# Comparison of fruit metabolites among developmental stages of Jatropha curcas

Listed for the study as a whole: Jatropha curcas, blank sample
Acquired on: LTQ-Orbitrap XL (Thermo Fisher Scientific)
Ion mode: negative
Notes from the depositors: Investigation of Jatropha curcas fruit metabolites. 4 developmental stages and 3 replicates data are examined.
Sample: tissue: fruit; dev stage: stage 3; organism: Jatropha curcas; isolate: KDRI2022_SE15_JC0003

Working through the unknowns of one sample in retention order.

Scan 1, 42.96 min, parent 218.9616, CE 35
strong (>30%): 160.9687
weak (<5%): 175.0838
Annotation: Composition C8H5Cl2O3-; not identified further. A better scan would help confirm this. Some main peaks are unassigned, so the spectrum may be mixed.

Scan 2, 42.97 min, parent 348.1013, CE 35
strong (>30%): 304.0418 [C13H10N3O4S- loss of C3H8] 207.0868 [C12H15OS-]
Annotation: Tentatively Ampicillin, CC1(C)SC2C(NC(=O)C(N)c3ccccc3)C(=O)N2C1C(=O)O or a related isomer (C16H19N3O4S, [M-H]-). A better scan would help confirm this. Confidence 0.56.
Structure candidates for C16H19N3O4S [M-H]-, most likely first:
- Ampicillin, CC1(C)SC2C(NC(=O)C(N)c3ccccc3)C(=O)N2C1C(=O)O, p=0.56
- CC1(C)SC2CN(NC(=O)Cc3ccccc3)C(=O)N2C1C(=O)O, p=0.06
- Penicillin T, CC1(C)SC2C(NC(=O)Cc3ccc(N)cc3)C(=O)N2C1C(=O)O, p=0.06
- cephradine, CC1=C(C(=O)O)N2C(=O)C(NC(=O)C(N)C3=CCC=CC3)C2SC1, p=0.04
- not listed, p=0.28

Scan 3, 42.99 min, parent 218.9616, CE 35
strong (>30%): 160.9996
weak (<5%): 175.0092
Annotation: Best ion formula, uncertain: C8H5Cl2O3-. A better scan would help confirm this. Some main peaks are unassigned, so the spectrum may be mixed.

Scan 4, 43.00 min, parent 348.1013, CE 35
strong (>30%): 304.0359 207.0772 [C10H11N2O3-]
Annotation: Tentatively Ampicillin, CC1(C)SC2C(NC(=O)C(N)c3ccccc3)C(=O)N2C1C(=O)O or a related isomer (C16H19N3O4S, [M-H]-). A better scan would help confirm this. Confidence 0.56.
Structure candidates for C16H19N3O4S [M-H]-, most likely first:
- Ampicillin, CC1(C)SC2C(NC(=O)C(N)c3ccccc3)C(=O)N2C1C(=O)O, p=0.56
- CC1(C)SC2CN(NC(=O)Cc3ccccc3)C(=O)N2C1C(=O)O, p=0.06
- Penicillin T, CC1(C)SC2C(NC(=O)Cc3ccc(N)cc3)C(=O)N2C1C(=O)O, p=0.06
- cephradine, CC1=C(C(=O)O)N2C(=O)C(NC(=O)C(N)C3=CCC=CC3)C2SC1, p=0.04
- not listed, p=0.28

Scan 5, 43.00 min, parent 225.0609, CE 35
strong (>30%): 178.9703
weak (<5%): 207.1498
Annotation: Best ion formula, uncertain: C7H13O8-. Some main peaks are unassigned, so the spectrum may be mixed.

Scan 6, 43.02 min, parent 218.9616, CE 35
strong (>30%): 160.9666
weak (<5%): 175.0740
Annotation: Best ion formula, uncertain: C8H5Cl2O3-. Some main peaks are unassigned, so the spectrum may be mixed.

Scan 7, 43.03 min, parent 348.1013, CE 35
strong (>30%): 304.0731 [C14H14N3O3S- loss of C2H4O] 207.0489 [C11H11O2S-]
Annotation: Tentatively Ampicillin, CC1(C)SC2C(NC(=O)C(N)c3ccccc3)C(=O)N2C1C(=O)O or a related isomer (C16H19N3O4S, [M-H]-). A better scan would help confirm this. Confidence 0.56.
Structure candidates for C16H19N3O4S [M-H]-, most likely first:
- Ampicillin, CC1(C)SC2C(NC(=O)C(N)c3ccccc3)C(=O)N2C1C(=O)O, p=0.56
- CC1(C)SC2CN(NC(=O)Cc3ccccc3)C(=O)N2C1C(=O)O, p=0.06
- Penicillin T, CC1(C)SC2C(NC(=O)Cc3ccc(N)cc3)C(=O)N2C1C(=O)O, p=0.06
- cephradine, CC1=C(C(=O)O)N2C(=O)C(NC(=O)C(N)C3=CCC=CC3)C2SC1, p=0.04
- not listed, p=0.28

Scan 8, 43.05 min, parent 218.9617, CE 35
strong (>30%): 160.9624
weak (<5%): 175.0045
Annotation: Composition C8H5Cl2O3-; not identified further. A better scan would help confirm this. Some main peaks are unassigned, so the spectrum may be mixed.

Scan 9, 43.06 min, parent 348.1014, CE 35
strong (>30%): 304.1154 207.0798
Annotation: Best ion formula, uncertain: C16H18N3O4S-. A better scan would help confirm this.

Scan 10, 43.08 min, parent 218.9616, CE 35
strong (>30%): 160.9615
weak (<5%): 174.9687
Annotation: Composition C8H5Cl2O3-; not identified further. Some main peaks are unassigned, so the spectrum may be mixed.

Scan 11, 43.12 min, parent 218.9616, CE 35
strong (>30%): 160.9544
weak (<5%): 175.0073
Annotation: Tentatively 2,4-Dichlorophenoxyacetic acid, O=C(O)COc1ccc(Cl)cc1Cl (C8H6Cl2O3, [M-H]-). Some main peaks are unassigned, so the spectrum may be mixed.

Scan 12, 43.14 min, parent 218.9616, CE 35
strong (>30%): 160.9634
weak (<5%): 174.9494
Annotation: Tentatively 2,4-Dichlorophenoxyacetic acid, O=C(O)COc1ccc(Cl)cc1Cl (C8H6Cl2O3, [M-H]-). Some main peaks are unassigned, so the spectrum may be mixed.

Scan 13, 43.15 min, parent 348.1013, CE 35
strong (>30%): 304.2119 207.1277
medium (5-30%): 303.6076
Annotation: Best ion formula, uncertain: C16H18N3O4S-. A better scan would help confirm this.

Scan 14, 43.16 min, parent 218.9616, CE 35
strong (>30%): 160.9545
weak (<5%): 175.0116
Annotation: Composition C8H5Cl2O3-; not identified further. Some main peaks are unassigned, so the spectrum may be mixed.

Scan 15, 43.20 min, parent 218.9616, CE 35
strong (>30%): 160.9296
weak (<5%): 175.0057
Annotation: Composition C8H5Cl2O3-; not identified further. A better scan would help confirm this. Some main peaks are unassigned, so the spectrum may be mixed.

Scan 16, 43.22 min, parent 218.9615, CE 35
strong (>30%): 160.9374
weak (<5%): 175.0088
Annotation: Composition C8H5Cl2O3-; not identified further. A better scan would help confirm this. Some main peaks are unassigned, so the spectrum may be mixed.
